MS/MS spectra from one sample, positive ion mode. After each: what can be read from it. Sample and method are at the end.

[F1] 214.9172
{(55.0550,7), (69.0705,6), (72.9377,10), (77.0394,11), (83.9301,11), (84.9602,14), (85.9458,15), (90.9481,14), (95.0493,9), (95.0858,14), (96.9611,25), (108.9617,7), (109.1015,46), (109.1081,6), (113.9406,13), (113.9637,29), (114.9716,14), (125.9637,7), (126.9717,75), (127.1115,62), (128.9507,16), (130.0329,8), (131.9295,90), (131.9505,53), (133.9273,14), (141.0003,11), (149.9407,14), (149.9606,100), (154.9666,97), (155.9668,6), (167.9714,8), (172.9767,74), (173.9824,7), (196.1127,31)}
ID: Reads as inorganic or metal-containing ion. Confidence 0.80. RT = 872 s

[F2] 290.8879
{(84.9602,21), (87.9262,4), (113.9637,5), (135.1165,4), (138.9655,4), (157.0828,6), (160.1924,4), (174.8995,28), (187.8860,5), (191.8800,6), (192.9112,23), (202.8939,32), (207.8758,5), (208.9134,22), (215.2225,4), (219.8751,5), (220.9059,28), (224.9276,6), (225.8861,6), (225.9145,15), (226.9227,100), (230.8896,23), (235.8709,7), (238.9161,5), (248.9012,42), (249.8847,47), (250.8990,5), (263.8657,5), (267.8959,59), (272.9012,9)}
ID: Reads as inorganic or metal-containing ion. Confidence 0.80. RT = 873 s

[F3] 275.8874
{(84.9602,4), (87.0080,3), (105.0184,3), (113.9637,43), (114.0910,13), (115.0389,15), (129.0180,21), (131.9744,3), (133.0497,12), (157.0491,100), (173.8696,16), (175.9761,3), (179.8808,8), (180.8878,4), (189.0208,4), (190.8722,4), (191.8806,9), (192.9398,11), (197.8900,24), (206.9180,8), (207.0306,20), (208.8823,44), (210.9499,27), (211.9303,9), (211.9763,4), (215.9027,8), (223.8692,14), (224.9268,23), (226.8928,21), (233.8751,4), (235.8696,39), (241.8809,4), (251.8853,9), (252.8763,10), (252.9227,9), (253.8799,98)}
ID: Reads as inorganic or metal-containing ion. Confidence 0.80. RT = 874 s

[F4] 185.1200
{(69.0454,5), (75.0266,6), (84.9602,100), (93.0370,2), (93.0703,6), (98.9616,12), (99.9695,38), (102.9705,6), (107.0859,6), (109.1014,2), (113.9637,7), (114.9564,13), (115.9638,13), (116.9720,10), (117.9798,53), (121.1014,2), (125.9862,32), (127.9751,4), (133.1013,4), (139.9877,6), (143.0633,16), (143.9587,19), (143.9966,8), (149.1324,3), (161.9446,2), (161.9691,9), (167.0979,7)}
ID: Unknown. RT = 880 s

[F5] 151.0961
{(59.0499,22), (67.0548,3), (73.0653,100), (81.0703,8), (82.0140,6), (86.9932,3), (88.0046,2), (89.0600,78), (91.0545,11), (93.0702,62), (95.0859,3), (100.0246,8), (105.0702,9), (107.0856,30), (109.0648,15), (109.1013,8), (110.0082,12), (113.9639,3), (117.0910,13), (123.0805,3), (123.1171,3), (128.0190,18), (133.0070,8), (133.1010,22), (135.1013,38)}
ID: Ion C6H15O4+, likely [M+H]+ of C6H14O4; structure open. RT = 880 s

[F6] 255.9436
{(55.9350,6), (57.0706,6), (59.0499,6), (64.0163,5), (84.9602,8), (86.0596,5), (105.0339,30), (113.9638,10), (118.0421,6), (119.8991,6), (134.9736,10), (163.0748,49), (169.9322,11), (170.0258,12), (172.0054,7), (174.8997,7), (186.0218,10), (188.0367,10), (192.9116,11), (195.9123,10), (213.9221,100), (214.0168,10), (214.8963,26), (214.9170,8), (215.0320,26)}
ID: Unknown. RT = 883 s

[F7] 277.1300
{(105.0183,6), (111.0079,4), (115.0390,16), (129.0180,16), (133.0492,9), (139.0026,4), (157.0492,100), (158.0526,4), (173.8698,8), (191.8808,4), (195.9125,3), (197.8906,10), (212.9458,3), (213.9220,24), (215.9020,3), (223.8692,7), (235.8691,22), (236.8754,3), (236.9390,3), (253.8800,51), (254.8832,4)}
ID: Small ions: 115.0390 C5H7O3+, 105.0183 C3H5O4+. RT = 885 s

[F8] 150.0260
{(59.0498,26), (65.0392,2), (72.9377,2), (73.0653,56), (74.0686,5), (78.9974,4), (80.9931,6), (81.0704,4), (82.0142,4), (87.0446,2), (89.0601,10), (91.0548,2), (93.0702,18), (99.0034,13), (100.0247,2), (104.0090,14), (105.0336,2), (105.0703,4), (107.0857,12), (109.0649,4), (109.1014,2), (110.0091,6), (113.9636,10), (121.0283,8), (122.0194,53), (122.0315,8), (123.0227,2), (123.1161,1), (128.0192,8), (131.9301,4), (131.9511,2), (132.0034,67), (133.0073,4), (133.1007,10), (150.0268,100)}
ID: Losses from the precursor: CO to 122.0315. RT = 885 s

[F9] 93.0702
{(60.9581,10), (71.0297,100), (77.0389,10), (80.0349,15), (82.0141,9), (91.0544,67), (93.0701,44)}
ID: Tentative composition C7H9+. A better scan would help confirm this. Much of the strong signal is not assigned to this ion. RT = 886 s

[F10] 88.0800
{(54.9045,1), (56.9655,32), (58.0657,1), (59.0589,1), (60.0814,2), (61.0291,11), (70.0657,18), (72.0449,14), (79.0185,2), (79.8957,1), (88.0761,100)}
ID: Unassigned. RT = 887 s

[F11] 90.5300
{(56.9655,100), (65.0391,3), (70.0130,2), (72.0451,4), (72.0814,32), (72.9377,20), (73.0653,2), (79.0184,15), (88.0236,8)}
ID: No confident match or formula. RT = 887 s

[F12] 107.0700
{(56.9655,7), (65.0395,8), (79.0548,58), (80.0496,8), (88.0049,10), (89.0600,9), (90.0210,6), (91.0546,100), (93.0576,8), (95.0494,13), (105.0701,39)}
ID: The ion is C4H11O3+. A better scan would help confirm this. Much of the strong signal is not assigned to this ion. RT = 887 s

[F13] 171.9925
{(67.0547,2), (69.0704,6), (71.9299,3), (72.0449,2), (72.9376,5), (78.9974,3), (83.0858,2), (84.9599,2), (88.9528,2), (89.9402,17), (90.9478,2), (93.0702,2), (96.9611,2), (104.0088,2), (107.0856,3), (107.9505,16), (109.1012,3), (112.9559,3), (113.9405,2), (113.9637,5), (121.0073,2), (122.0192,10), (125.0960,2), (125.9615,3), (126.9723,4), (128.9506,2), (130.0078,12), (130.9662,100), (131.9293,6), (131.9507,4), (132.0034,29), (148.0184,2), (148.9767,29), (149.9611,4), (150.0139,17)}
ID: Reads as inorganic or metal-containing ion. A better scan would help confirm this. Confidence 0.78. RT = 888 s

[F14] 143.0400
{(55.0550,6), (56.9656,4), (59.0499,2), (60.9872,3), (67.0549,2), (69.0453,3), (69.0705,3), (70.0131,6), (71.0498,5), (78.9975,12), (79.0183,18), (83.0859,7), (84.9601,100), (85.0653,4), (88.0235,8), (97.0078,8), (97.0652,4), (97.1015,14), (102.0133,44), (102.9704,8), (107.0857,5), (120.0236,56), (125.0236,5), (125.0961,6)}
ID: Unknown. RT = 890 s

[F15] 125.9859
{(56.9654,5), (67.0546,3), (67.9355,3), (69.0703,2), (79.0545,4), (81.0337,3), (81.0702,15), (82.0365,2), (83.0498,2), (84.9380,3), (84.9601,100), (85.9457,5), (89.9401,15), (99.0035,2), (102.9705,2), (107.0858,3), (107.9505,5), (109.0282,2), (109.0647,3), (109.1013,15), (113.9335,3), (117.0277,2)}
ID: Probably not a sample metabolite as such: calcium adduct ion, CaC3H4NO2+. Confidence 0.79. RT = 890 s

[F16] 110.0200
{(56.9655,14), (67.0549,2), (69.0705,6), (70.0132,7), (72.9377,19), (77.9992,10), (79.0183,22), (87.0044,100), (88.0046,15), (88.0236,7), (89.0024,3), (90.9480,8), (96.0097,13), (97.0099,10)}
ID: Unassigned. RT = 890 s

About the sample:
The study covers: Bacteria, Fungi
Instrument: Q Exactive Plus
Setting: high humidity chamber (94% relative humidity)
Material: building material coupon swab
Dataset: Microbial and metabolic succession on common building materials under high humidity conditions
